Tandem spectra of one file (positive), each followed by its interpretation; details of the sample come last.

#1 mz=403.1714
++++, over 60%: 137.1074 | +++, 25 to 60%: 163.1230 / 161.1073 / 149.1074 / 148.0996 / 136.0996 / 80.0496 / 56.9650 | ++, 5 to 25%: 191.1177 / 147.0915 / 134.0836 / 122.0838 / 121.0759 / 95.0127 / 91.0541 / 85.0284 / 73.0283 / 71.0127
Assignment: Formula candidates: C17H27N2O9+ (score 0.52, explains 95%). If C17H27N2O9+: fragment formulas: 191.1177 C11H15N2O+, 163.1230 C10H15N2+, 161.1073 C10H13N2+, 149.1074 C9H13N2+, 147.0915 C9H11N2+, 137.1074 C8H13N2+, 121.0759 C7H9N2+, 95.0127 C5H3O2+, 91.0541 C7H7+, 85.0284 C4H5O2+, 80.0496 C5H6N+, 73.0283 C3H5O2+, 71.0127 C3H3O2+. Energy setting: 80.

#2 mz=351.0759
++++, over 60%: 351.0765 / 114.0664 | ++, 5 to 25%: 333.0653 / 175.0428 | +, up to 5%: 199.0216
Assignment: Formula candidates: C14H15N4O5S+ (score 0.67, explains 83%). Top candidate: [M+H]+ of C14H14N4O5S. If C14H15N4O5S+: fragment formulas: 333.0653 C14H13N4O4S+, 175.0428 C7H11O3S+, 114.0664 C4H8N3O+. Losses from the precursor: H2O to 333.0653. Energy setting: 10.

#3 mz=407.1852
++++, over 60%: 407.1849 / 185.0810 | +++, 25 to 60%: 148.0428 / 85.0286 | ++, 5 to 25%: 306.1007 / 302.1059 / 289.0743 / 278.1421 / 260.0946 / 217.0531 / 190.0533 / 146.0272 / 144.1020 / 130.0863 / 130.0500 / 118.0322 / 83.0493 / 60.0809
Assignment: Formula candidates: C17H31N2O7S+ (score 0.62, explains 92%). If C17H31N2O7S+: assigned ions: 306.1007 C12H20NO6S+, 302.1059 C13H20NO5S+, 289.0743 C12H17O6S+, 278.1421 C12H24NO4S+, 260.0946 C11H18NO4S+, 217.0531 C9H13O4S+, 190.0533 C7H12NO3S+, 185.0810 C9H13O4+, 148.0428 C5H10NO2S+, 146.0272 C5H8NO2S+, 144.1020 C7H14NO2+, 130.0863 C6H12NO2+, 130.0500 C5H8NO3+, 118.0322 C4H8NOS+, 85.0286 C4H5O2+, 83.0493 C5H7O+, 60.0809 C3H10N+. Energy setting: 30.

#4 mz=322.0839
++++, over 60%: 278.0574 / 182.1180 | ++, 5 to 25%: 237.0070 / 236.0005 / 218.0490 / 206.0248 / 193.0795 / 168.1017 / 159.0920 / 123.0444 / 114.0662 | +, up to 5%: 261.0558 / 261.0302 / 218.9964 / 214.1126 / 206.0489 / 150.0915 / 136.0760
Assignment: [M+Na]+ of C12H17N3O4S; best candidate, uncertain: Imipenem, CC(O)C1C(=O)N2C(C(=O)O)=C(SCCNC=N)CC12. Energy setting: 30.
Peaks:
- 278.0574: C10H13N3NaO3S+
- 218.0490: C8H12NO4S+
- 206.0489: C7H12NO4S+
- 206.0248: C8H9NNaO2S+
- 193.0795: C10H13N2S+
- 182.1180: C10H16NO2+
- 168.1017: C9H14NO2+
- 159.0920: C10H11N2+
- 136.0760: C8H10NO+
- 123.0444: C7H7O2+
- 114.0662: C4H8N3O+
Candidates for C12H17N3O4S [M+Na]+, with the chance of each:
- Imipenem, CC(O)C1C(=O)N2C(C(=O)O)=C(SCCNC=N)CC12 0.63
- something else 0.37

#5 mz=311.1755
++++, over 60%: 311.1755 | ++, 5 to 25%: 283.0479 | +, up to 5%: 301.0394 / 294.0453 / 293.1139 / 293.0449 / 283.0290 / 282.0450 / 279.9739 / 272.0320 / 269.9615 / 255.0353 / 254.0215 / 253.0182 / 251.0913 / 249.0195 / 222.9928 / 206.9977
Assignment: Best ion formula, uncertain: C19H23N2O2+. A better scan would help confirm this. Energy setting: 10.

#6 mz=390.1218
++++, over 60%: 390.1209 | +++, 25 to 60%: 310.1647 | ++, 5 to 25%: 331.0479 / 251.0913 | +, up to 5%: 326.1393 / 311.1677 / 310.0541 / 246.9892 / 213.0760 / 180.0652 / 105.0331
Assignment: Ion C16H24NO8S+, likely [M]+ of C16H24NO8S; structure open. A better scan would help confirm this. Energy setting: 10.
Peaks:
- 390.1209: C16H24NO8S+ (precursor)
- 331.0479: C13H15O8S+
- 310.1647: C16H24NO5+
- 251.0913: C13H15O5+
- 180.0652: C9H10NO3+
- 105.0331: C7H5O+
Candidates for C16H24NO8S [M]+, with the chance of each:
- COc1cc(C=CC(=O)OCC[N+](C)(C)C)cc(OC)c1OS(=O)(=O)O (in silico) 0.12
- something else 0.88

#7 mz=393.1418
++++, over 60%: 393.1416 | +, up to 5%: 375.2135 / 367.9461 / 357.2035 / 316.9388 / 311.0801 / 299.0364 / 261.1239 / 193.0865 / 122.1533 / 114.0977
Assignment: Best ion formula, uncertain: C17H21N4O7+. A better scan would help confirm this. Energy setting: 10.

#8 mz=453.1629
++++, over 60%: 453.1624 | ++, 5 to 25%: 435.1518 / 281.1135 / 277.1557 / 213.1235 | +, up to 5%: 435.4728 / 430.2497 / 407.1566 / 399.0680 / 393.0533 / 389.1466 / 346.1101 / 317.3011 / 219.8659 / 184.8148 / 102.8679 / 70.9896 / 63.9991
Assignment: Ion C19H25N4O9+, likely [M+H]+ of C19H24N4O9; structure open. A better scan would help confirm this. Energy setting: 10.
Peaks:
- 453.1624: C19H25N4O9+ (precursor)
- 435.1518: C19H23N4O8+
- 407.1566: C18H23N4O7+
- 389.1466: C18H21N4O6+
- 281.1135: C13H17N2O5+
- 277.1557: C15H21N2O3+
- 213.1235: C10H17N2O3+
Candidates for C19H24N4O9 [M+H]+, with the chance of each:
- NC(CC(=O)O)C(=O)NCC(=O)NC(CC(=O)O)C(=O)NC(Cc1ccccc1)C(=O)O (in silico) 0.12
- something else 0.88

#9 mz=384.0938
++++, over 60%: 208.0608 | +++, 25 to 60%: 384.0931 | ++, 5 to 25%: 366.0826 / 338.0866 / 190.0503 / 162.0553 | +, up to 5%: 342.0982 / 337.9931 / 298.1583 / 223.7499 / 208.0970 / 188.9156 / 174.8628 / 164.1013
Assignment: Ion C16H18NO10+, likely [M+H]+ of C16H17NO10; structure open. Energy setting: 15.
Peaks:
- 384.0931: C16H18NO10+ (precursor)
- 366.0826: C16H16NO9+
- 338.0866: C15H16NO8+
- 208.0608: C10H10NO4+
- 190.0503: C10H8NO3+
- 162.0553: C9H8NO2+

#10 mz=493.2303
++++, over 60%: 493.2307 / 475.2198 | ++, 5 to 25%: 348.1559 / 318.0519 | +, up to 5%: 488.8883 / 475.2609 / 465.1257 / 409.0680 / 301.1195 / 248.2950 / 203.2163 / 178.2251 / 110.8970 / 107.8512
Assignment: Formula candidates: C23H33N4O8+ (score 0.16, explains 43%). Losses from the precursor: H2O to 475.2198. Energy setting: 15.

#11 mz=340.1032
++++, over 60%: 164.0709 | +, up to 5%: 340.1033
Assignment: Ion C15H18NO8+, likely [M+H]+ of C15H17NO8; structure open. A better scan would help confirm this. Energy setting: 25.
Peaks:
- 340.1033: C15H18NO8+ (precursor)
- 164.0709: C9H10NO2+

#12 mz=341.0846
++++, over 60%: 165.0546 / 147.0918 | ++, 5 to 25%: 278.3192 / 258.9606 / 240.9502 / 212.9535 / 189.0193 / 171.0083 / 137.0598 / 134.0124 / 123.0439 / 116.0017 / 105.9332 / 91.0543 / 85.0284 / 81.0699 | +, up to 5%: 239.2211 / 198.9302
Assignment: Ion formula C13H18NaO9+; adduct and structure open. A better scan would help confirm this. Some main peaks are unassigned, so the spectrum may be mixed. Energy setting: 50.

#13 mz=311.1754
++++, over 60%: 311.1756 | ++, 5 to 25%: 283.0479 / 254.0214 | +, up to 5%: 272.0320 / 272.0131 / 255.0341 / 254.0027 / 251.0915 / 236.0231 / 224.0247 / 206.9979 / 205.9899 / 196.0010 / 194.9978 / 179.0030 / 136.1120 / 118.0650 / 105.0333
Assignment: Best ion formula, uncertain: C19H23N2O2+. A better scan would help confirm this. Energy setting: 20.

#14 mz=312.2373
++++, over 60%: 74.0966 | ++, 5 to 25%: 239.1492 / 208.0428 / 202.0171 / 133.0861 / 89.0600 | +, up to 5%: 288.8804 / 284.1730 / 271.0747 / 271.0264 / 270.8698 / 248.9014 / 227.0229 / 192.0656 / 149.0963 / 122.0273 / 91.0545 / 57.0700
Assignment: Best ion formula, uncertain: C14H34NO6+. Energy setting: 20.
Peaks:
- 239.1492: C10H23O6+
- 133.0861: C6H13O3+
- 89.0600: C4H9O2+

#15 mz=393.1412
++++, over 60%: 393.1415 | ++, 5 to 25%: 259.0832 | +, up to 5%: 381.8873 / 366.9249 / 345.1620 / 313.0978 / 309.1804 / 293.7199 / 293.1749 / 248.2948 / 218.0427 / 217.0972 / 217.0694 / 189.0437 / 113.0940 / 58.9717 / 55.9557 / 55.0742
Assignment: Best ion formula, uncertain: C17H21N4O7+. A better scan would help confirm this. Energy setting: 20.

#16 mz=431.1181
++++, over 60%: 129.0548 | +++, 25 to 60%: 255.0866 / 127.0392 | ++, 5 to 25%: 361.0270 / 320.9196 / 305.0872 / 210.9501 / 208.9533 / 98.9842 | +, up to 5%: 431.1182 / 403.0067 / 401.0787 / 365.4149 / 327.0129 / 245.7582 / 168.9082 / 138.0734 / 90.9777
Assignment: Losses from the precursor: C6H8O6 to 255.0866. Fragments with one fitting formula: 129.0548 C6H9O3+, 127.0392 C6H7O3+. Energy setting: 20.

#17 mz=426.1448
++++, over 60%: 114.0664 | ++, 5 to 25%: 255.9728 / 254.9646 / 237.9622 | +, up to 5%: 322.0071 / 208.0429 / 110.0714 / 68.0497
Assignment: Formula candidates: C17H24N5O6S+ (score 0.13, explains 55%). Fragments with one fitting formula: 114.0664 C4H8N3O+. Energy setting: 40.

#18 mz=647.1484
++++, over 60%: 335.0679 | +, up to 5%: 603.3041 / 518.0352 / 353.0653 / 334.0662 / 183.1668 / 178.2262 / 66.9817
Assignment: [2M+Na]+ of C13H16N2O5S; best candidate, uncertain: Acetaminophen mercapturate, CC(=O)Nc1ccc(O)c(SCC(NC(C)=O)C(=O)O)c1. Another ion of the same compound would help confirm this. Energy setting: 20.

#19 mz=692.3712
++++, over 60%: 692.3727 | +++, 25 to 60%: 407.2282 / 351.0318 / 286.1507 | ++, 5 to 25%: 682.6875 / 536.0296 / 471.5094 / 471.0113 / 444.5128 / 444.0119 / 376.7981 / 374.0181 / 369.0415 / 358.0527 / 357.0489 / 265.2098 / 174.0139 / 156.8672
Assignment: Best ion formula, uncertain: C31H50N9O9+. A better scan would help confirm this. Energy setting: 20.
Peaks:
- 692.3727: C31H50N9O9+ (precursor)
- 407.2282: C19H35O9+
- 358.0527: C13H8N7O6+
- 351.0318: C11H7N6O8+
- 265.2098: C8H25N8O2+

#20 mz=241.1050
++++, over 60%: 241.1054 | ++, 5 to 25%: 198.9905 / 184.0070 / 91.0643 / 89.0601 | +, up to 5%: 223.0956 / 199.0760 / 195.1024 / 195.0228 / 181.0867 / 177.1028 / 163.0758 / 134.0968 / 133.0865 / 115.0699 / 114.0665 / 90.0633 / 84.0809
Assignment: Losses from the precursor: H2O to 223.0956. Fragments with one fitting formula: 134.0968 C9H12N+, 133.0865 C6H13O3+, 114.0665 C4H8N3O+, 89.0601 C4H9O2+, 84.0809 C5H10N+. Energy setting: 25.

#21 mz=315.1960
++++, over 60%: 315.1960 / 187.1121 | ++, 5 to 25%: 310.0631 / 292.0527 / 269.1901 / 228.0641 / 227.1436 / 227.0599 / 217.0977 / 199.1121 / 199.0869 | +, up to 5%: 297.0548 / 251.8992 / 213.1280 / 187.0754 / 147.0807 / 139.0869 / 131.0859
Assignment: Likely CC(C)c1ccc2c(c1)C(=O)CC1C(C)(C(=O)O)CCCC21C or a close isomer (C20H26O3, [M+H]+). Energy setting: 25.
Peaks:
- 315.1960: C20H27O3+ (precursor)
- 269.1901: C19H25O+
- 227.1436: C16H19O+
- 213.1280: C15H17O+
- 199.1121: C14H15O+
- 187.1121: C13H15O+
- 147.0807: C10H11O+
- 131.0859: C10H11+
Candidates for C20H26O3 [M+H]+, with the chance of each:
- CC(C)c1ccc2c(c1)C(=O)CC1C(C)(C(=O)O)CCCC21C 0.43
- CCc1c(C)ccc2c1C(=O)CC1C(C)(C(=O)O)CCCC21C 0.05
- something else 0.52

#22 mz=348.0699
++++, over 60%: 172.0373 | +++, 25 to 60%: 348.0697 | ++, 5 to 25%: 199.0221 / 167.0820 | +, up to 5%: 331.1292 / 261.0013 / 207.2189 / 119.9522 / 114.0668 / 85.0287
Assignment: Losses from the precursor: C6H8O6 to 172.0373. Fragments with one fitting formula: 167.0820 C8H11N2O2+. Energy setting: 25.

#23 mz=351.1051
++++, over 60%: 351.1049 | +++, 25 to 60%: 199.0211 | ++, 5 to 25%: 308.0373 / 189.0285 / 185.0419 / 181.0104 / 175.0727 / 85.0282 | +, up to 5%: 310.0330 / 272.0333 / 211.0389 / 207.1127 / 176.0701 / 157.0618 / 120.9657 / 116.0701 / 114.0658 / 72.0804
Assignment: Ion C15H20NaO8+, likely [M+Na]+ of C15H20O8; structure open. Energy setting: 25.
Peaks:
- 351.1049: C15H20NaO8+ (precursor)
- 211.0389: C13H7O3+
- 199.0211: C6H8NaO6+
- 185.0419: C6H10NaO5+
- 181.0104: C6H6NaO5+
- 175.0727: C9H12NaO2+
- 157.0618: C9H10NaO+
- 85.0282: C4H5O2+

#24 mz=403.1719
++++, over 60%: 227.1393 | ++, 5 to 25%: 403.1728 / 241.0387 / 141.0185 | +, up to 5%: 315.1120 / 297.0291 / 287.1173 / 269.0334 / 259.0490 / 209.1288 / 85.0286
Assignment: Best ion formula, uncertain: C17H27N2O9+. Energy setting: 25.
Peaks:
- 403.1728: C17H27N2O9+ (precursor)
- 227.1393: C11H19N2O3+
- 209.1288: C11H17N2O2+
- 141.0185: C6H5O4+

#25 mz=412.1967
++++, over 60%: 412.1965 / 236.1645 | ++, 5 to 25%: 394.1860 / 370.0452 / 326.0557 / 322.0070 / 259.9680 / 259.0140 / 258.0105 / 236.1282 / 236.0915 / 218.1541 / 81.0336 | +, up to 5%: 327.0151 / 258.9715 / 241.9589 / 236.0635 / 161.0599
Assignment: Ion C20H30NO8+, likely [M+H]+ of C20H29NO8; structure open. Energy setting: 25.
Peaks:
- 412.1965: C20H30NO8+ (precursor)
- 394.1860: C20H28NO7+
- 236.1645: C14H22NO2+
- 236.1282: C13H18NO3+
- 236.0915: C12H14NO4+
- 218.1541: C14H20NO+
- 161.0599: C10H9O2+
- 81.0336: C5H5O+

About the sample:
Source given for the study: Homo sapiens
Dataset: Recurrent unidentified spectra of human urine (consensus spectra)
